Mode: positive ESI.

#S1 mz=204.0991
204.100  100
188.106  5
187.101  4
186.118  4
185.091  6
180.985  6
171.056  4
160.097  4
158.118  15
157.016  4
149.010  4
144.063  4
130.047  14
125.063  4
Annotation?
Ion formula probably C10H15NNaO2+. This ion alone may not settle the call. Elutes at 33 s.

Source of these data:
Sample origin: Homo sapiens
MS platform: maXis
Study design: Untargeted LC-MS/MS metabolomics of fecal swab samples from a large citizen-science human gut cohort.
Clinical group: healthy
Extract: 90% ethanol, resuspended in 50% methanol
Material: feces
Dataset: AmericanGut3K dataset
Tags: Fecal
